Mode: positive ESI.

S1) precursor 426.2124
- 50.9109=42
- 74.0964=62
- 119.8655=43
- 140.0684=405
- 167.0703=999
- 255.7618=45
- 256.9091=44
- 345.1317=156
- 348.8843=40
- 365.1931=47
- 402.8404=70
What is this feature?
Tentative composition C21H32NO8+. This scan alone may not settle the call. (p = 0.81). RT = 2.2 min.
Fragment ions: m/z 74.0964 C4H12N+; m/z 167.0703 C9H11O3+

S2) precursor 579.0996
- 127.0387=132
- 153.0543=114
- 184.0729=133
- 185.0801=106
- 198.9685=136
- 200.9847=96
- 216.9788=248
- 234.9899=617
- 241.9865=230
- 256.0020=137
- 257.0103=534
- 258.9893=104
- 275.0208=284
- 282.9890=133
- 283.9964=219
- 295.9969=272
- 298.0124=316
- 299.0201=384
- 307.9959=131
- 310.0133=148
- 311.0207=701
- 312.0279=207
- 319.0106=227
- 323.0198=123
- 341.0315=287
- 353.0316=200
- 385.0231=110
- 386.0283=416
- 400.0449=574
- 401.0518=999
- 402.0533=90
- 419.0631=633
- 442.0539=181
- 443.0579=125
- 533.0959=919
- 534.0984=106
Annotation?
Small ions: 153.0543 C8H9O3+, 127.0387 C6H7O3+. RT = 2.3 min

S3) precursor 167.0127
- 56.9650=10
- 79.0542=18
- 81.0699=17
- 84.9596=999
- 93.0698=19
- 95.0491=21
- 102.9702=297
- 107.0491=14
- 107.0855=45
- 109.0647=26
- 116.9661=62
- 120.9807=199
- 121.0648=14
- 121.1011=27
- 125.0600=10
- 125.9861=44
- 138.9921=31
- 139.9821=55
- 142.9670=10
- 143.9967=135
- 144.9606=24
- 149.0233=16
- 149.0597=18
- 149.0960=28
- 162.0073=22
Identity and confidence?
Reads as inorganic or metal-containing ion. (p = 0.80). RT = 2.2 min

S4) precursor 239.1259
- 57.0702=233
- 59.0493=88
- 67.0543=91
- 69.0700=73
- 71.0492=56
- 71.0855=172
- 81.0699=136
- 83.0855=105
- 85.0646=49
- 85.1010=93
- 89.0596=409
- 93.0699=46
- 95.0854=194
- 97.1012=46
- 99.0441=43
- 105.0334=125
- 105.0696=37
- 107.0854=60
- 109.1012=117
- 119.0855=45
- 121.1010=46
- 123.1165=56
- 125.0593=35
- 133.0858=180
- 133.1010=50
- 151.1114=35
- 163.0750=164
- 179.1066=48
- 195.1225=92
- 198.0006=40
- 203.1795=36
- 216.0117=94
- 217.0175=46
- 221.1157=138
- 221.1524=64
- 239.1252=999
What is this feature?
Tentative composition C11H20NaO4+. This spectrum alone may not be enough to confirm it. (p = 0.69). RT = 2.1 min.
Fragment ions: m/z 57.0702 C4H9+ (loss of C7H11NaO4); m/z 59.0493 C3H7O+ (loss of C8H13NaO3); m/z 67.0543 C5H7+ (loss of C6H13NaO4); m/z 69.0700 C5H9+ (loss of C6H11NaO4); m/z 71.0492 C4H7O+ (loss of C7H13NaO3); m/z 71.0855 C5H11+ (loss of C6H9NaO4); m/z 81.0699 C6H9+ (loss of C5H11NaO4); m/z 83.0855 C6H11+ (loss of C5H9NaO4); m/z 85.0646 C5H9O+ (loss of C6H11NaO3); m/z 85.1010 C6H13+ (loss of C5H7NaO4); m/z 89.0596 C4H9O2+ (loss of C7H11NaO2); m/z 93.0699 C7H9+ (loss of C4H11NaO4); m/z 95.0854 C7H11+ (loss of C4H9NaO4); m/z 97.1012 C7H13+ (loss of C4H7NaO4); m/z 99.0441 C5H7O2+ (loss of C6H13NaO2); m/z 105.0334 C7H5O+ (loss of C4H15NaO3); m/z 105.0696 C8H9+ (loss of C3H11NaO4); m/z 107.0854 C8H11+ (loss of C3H9NaO4); m/z 109.1012 C8H13+ (loss of C3H7NaO4); m/z 119.0855 C9H11+ (loss of C2H9NaO4); m/z 123.1165 C9H15+ (loss of C2H5NaO4); m/z 125.0593 C7H9O2+ (loss of C4H11NaO2); m/z 133.0858 C6H13O3+ (loss of C5H7NaO); m/z 133.1010 C10H13+ (loss of CH7NaO4); m/z 151.1114 C10H15O+ (loss of CH5NaO3); m/z 179.1066 C11H15O2+ (loss of H5NaO2); m/z 221.1157 C11H18NaO3+ (loss of H2O); m/z 239.1252 C11H20NaO4+ precursor

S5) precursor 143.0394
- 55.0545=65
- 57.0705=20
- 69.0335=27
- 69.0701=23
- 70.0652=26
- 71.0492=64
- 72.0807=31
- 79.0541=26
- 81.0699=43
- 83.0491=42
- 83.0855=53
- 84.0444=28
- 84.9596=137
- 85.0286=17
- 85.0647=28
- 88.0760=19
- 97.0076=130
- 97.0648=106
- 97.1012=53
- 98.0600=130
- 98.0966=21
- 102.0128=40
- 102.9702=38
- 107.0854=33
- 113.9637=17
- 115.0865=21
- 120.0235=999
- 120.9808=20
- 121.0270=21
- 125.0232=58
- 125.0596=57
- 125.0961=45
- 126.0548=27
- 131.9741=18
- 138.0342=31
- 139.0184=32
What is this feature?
Small ions: 98.0600 C5H8NO+, 97.0648 C6H9O+, 71.0492 C4H7O+. RT = 2.2 min

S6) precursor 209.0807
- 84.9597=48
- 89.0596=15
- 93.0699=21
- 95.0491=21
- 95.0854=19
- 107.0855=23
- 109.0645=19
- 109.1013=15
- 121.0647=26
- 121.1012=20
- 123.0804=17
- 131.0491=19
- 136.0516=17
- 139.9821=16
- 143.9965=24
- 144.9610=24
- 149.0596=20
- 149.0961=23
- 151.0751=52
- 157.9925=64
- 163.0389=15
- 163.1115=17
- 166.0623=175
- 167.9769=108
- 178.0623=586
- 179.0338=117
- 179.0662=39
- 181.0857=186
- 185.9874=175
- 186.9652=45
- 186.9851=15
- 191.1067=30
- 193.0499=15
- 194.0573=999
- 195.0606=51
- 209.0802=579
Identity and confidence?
Tentative composition C11H13O4+. (p = 0.88). RT = 2.3 min.
Fragment ions: m/z 151.0751 C9H11O2+ (loss of C2H2O2); m/z 166.0623 C9H10O3+•; m/z 178.0623 C10H10O3+•; m/z 179.0338 C9H7O4+ (loss of C2H6); m/z 181.0857 C10H13O3+ (loss of CO); m/z 194.0573 C10H10O4+•; m/z 209.0802 C11H13O4+ precursor

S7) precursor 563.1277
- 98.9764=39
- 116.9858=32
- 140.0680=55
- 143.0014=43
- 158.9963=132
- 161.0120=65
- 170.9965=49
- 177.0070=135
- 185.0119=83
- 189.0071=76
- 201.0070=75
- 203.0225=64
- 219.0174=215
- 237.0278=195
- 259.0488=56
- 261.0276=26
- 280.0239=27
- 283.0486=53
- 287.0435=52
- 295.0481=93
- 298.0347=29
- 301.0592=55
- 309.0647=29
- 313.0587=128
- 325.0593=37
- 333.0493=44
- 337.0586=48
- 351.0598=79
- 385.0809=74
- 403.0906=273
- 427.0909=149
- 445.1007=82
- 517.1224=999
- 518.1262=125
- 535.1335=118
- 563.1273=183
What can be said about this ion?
Mass differences fit CO to 535.1335, CH2O2 to 517.1224. RT = 2.3 min

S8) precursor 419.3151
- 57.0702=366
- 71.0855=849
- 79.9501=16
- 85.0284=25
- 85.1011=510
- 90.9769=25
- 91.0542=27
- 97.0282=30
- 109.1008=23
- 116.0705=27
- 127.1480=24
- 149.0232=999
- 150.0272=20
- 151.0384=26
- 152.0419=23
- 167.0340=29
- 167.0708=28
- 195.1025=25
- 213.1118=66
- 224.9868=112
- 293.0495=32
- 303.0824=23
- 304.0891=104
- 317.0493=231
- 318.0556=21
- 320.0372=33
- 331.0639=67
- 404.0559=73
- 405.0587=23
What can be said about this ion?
C26H43O4+; most likely C26H42O4 as [M+H]+. No structure assigned. Likely class: Benzene and substituted derivatives. (p = 0.95). RT = 2.2 min.
Chance of each structure for C26H42O4 [M+H]+: Diisononyl phthalate, CC(C)CCCCCCOC(=O)c1ccccc1C(=O)OCCCCCCC(C)C, p=30%; Bis(3,5,5-trimethylhexyl) phthalate, CC(CCOC(=O)c1ccccc1C(=O)OCCC(C)CC(C)(C)C)CC(C)(C)C, p=5%; bis(2,4-dimethylheptyl) benzene-1,2-dicarboxylate, CCCC(C)CC(C)COC(=O)c1ccccc1C(=O)OCC(C)CC(C)CCC, p=3%; not listed, p=62%
Fragment ions: m/z 57.0702 C4H9+; m/z 71.0855 C5H11+; m/z 85.1011 C6H13+; m/z 149.0232 C8H5O3+; m/z 213.1118 C11H17O4+

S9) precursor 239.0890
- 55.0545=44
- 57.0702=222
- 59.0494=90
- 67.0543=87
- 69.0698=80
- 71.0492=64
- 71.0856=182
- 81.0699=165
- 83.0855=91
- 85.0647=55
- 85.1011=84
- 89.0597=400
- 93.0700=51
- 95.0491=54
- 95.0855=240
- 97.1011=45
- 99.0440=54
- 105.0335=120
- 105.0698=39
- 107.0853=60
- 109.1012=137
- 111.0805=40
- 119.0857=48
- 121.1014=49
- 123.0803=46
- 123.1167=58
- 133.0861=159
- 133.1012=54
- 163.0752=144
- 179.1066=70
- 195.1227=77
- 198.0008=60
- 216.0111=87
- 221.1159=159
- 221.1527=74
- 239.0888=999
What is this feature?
Tentative composition C10H16NaO5+. This ion alone may not settle the call. (p = 0.84). RT = 2.2 min.
Fragment ions: m/z 55.0545 C4H7+ (loss of C6H9NaO5); m/z 57.0702 C4H9+ (loss of C6H7NaO5); m/z 59.0494 C3H7O+ (loss of C7H9NaO4); m/z 67.0543 C5H7+ (loss of C5H9NaO5); m/z 69.0698 C5H9+ (loss of C5H7NaO5); m/z 71.0492 C4H7O+ (loss of C6H9NaO4); m/z 71.0856 C5H11+ (loss of C5H5NaO5); m/z 81.0699 C6H9+ (loss of C4H7NaO5); m/z 83.0855 C6H11+ (loss of C4H5NaO5); m/z 85.0647 C5H9O+ (loss of C5H7NaO4); m/z 85.1011 C6H13+ (loss of C4H3NaO5); m/z 89.0597 C4H9O2+ (loss of C6H7NaO3); m/z 93.0700 C7H9+ (loss of C3H7NaO5); m/z 95.0491 C6H7O+ (loss of C4H9NaO4); m/z 95.0855 C7H11+ (loss of C3H5NaO5); m/z 97.1011 C7H13+ (loss of C3H3NaO5); m/z 99.0440 C5H7O2+ (loss of C5H9NaO3); m/z 105.0335 C7H5O+ (loss of C3H11NaO4); m/z 105.0698 C8H9+ (loss of C2H7NaO5); m/z 107.0853 C8H11+ (loss of C2H5NaO5); m/z 109.1012 C8H13+ (loss of C2H3NaO5); m/z 111.0805 C7H11O+ (loss of C3H5NaO4); m/z 119.0857 C9H11+ (loss of CH5NaO5); m/z 123.0803 C8H11O+ (loss of C2H5NaO4); m/z 133.0861 C6H13O3+ (loss of C4H3NaO2); m/z 163.0752 C10H11O2+ (loss of H5NaO3); m/z 239.0888 C10H16NaO5+ precursor

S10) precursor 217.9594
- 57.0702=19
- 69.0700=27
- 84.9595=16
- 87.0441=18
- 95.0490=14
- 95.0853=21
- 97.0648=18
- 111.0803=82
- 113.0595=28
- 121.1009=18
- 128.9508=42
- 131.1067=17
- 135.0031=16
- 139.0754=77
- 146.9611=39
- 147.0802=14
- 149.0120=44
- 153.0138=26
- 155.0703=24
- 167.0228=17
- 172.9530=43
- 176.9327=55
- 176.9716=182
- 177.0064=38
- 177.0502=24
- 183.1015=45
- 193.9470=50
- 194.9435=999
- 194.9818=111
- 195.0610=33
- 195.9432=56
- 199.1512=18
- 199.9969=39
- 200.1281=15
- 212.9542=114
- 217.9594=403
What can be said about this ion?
Reads as inorganic or metal-containing ion. (p = 0.80). RT = 2.2 min

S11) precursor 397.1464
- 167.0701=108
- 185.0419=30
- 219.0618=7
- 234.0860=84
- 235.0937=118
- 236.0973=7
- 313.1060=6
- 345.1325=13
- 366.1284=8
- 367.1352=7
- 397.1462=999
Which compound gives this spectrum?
[M+Na]+ of C17H26O9; a weak lead is Dihydrosyringin, COc1cc(CCCO)cc(OC)c1OC1OC(CO)C(O)C(O)C1O or something close to it. (p = 0.51). RT = 2.2 min.
Chance of each structure for C17H26O9 [M+Na]+: Dihydrosyringin, COc1cc(CCCO)cc(OC)c1OC1OC(CO)C(O)C(O)C1O, p=41%; not listed, p=59%
Fragment ions: m/z 167.0701 C9H11O3+; m/z 185.0419 C6H10NaO5+; m/z 219.0618 C10H12NaO4+ (loss of C7H14O5); m/z 234.0860 C11H15NaO4+•; m/z 235.0937 C11H16NaO4+ (loss of C6H10O5); m/z 367.1352 C16H24NaO8+ (loss of CH2O); m/z 397.1462 C17H26NaO9+ precursor

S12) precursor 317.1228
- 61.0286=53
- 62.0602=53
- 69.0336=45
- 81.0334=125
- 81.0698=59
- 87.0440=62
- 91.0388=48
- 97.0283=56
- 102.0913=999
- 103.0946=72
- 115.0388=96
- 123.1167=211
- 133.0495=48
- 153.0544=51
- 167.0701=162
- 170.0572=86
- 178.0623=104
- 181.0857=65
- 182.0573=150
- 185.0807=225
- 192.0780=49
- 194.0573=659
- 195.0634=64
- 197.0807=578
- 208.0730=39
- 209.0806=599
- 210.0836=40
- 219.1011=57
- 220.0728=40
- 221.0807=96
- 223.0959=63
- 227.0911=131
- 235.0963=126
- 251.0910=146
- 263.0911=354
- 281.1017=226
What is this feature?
C14H21O8+; most likely C14H20O8 as [M+H]+. No structure assigned. (p = 0.95). RT = 2.2 min.
Fragment ions: m/z 61.0286 C2H5O2+; m/z 69.0336 C4H5O+; m/z 81.0334 C5H5O+; m/z 81.0698 C6H9+; m/z 87.0440 C4H7O2+; m/z 91.0388 C3H7O3+; m/z 97.0283 C5H5O2+; m/z 115.0388 C5H7O3+; m/z 123.1167 C9H15+ (loss of C5H6O8); m/z 133.0495 C5H9O4+ (loss of C9H12O4); m/z 153.0544 C8H9O3+ (loss of C6H12O5); m/z 167.0701 C9H11O3+ (loss of C5H10O5); m/z 178.0623 C10H10O3+•; m/z 181.0857 C10H13O3+ (loss of C4H8O5); m/z 182.0573 C9H10O4+•; m/z 185.0807 C9H13O4+ (loss of C5H8O4); m/z 194.0573 C10H10O4+•; m/z 197.0807 C10H13O4+ (loss of C4H8O4); m/z 209.0806 C11H13O4+ (loss of C3H8O4); m/z 219.1011 C13H15O3+ (loss of CH6O5); m/z 221.0807 C12H13O4+ (loss of C2H8O4); m/z 223.0959 C12H15O4+ (loss of C2H6O4); m/z 227.0911 C11H15O5+ (loss of C3H6O3); m/z 235.0963 C13H15O4+ (loss of CH6O4); m/z 251.0910 C13H15O5+ (loss of CH6O3); m/z 263.0911 C14H15O5+ (loss of 3 H2O); m/z 281.1017 C14H17O6+ (loss of 2 H2O)

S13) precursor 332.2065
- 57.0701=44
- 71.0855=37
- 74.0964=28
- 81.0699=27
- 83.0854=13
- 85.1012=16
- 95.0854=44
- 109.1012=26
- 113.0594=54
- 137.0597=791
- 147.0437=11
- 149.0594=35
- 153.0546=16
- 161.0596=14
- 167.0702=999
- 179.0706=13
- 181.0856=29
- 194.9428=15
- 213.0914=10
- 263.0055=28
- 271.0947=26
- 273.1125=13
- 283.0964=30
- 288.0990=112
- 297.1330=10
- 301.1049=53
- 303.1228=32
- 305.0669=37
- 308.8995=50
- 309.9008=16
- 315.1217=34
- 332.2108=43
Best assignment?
C16H30NO6+; most likely C16H26O6 as [M+NH4]+. No structure assigned. This scan alone may not settle the call. (p = 0.72). RT = 2.2 min.
Fragment ions: m/z 57.0701 C4H9+; m/z 95.0854 C7H11+; m/z 113.0594 C6H9O2+; m/z 137.0597 C8H9O2+ (loss of C8H21NO4); m/z 167.0702 C9H11O3+ (loss of C7H19NO3)

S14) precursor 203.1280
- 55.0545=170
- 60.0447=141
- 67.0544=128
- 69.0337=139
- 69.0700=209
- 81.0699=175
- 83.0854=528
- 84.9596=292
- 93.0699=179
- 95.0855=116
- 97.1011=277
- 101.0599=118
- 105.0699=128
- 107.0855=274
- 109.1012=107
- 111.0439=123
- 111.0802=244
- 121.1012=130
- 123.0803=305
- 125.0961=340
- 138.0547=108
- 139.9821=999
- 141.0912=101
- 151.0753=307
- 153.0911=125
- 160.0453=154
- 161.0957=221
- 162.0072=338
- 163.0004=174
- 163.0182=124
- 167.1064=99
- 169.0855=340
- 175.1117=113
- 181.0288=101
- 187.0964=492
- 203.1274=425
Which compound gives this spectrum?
C10H19O4+; most likely C10H18O4 as [M+H]+. No structure assigned. (p = 0.72). RT = 2.2 min.
Chance of each structure for C10H18O4 [M+H]+: Sebacic acid, O=C(O)CCCCCCCCC(=O)O, p=8%; COC(=O)CCCCCCCC(=O)O, p=4%; not listed, p=88%
Fragment ions: m/z 55.0545 C4H7+ (loss of C6H12O4); m/z 67.0544 C5H7+ (loss of C5H12O4); m/z 69.0337 C4H5O+ (loss of C6H14O3); m/z 69.0700 C5H9+ (loss of C5H10O4); m/z 81.0699 C6H9+ (loss of C4H10O4); m/z 83.0854 C6H11+ (loss of C4H8O4); m/z 93.0699 C7H9+ (loss of C3H10O4); m/z 95.0855 C7H11+ (loss of C3H8O4); m/z 97.1011 C7H13+ (loss of C3H6O4); m/z 101.0599 C5H9O2+ (loss of C5H10O2); m/z 105.0699 C8H9+ (loss of C2H10O4); m/z 107.0855 C8H11+ (loss of C2H8O4); m/z 109.1012 C8H13+ (loss of C2H6O4); m/z 111.0439 C6H7O2+ (loss of C4H12O2); m/z 111.0802 C7H11O+ (loss of C3H8O3); m/z 123.0803 C8H11O+ (loss of C2H8O3); m/z 125.0961 C8H13O+ (loss of C2H6O3); m/z 141.0912 C8H13O2+ (loss of C2H6O2); m/z 151.0753 C9H11O2+ (loss of CH8O2); m/z 153.0911 C9H13O2+ (loss of CH6O2); m/z 167.1064 C10H15O2+ (loss of 2 H2O); m/z 169.0855 C9H13O3+ (loss of CH6O); m/z 187.0964 C9H15O4+ (loss of CH4); m/z 203.1274 C10H19O4+ precursor

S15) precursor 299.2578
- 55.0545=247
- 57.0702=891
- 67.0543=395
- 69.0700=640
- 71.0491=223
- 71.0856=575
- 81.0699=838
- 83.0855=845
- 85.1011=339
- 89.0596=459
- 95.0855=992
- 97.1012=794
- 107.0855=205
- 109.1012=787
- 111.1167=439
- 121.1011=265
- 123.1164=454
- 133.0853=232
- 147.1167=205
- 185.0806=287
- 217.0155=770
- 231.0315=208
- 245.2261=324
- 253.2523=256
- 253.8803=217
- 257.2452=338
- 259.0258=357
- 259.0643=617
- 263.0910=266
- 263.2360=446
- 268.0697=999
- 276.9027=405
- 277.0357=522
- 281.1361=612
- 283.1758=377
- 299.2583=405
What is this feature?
Ion formula C18H35O3+; adduct and structure open. (p = 1.00). RT = 2.2 min.
Fragment ions: m/z 55.0545 C4H7+; m/z 57.0702 C4H9+; m/z 67.0543 C5H7+; m/z 69.0700 C5H9+; m/z 71.0491 C4H7O+; m/z 71.0856 C5H11+; m/z 81.0699 C6H9+; m/z 83.0855 C6H11+; m/z 85.1011 C6H13+; m/z 95.0855 C7H11+; m/z 97.1012 C7H13+; m/z 107.0855 C8H11+ (loss of C10H24O3); m/z 109.1012 C8H13+ (loss of C10H22O3); m/z 111.1167 C8H15+ (loss of C10H20O3); m/z 123.1164 C9H15+ (loss of C9H20O3); m/z 147.1167 C11H15+ (loss of C7H20O3); m/z 245.2261 C18H29+ (loss of 3 H2O); m/z 253.2523 C17H33O+ (loss of CH2O2); m/z 263.2360 C18H31O+ (loss of 2 H2O); m/z 299.2583 C18H35O3+ precursor

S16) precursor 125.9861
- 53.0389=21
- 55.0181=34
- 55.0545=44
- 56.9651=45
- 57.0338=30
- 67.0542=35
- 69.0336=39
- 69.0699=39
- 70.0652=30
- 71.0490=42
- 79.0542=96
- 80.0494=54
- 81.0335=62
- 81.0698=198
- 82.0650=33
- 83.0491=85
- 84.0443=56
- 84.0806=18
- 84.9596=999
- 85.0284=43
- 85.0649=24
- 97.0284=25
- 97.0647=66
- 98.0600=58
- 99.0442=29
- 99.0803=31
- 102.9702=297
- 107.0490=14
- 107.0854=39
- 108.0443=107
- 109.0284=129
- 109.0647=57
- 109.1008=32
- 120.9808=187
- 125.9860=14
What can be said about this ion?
Probably not a sample metabolite as such: calcium adduct ion, CaC3H4NO2+. (p = 0.65). RT = 2.2 min

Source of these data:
Mass spectrometer: Q Exactive
Run type: blank
Method: C18 positive ESI Q Exactive Plus
Dataset: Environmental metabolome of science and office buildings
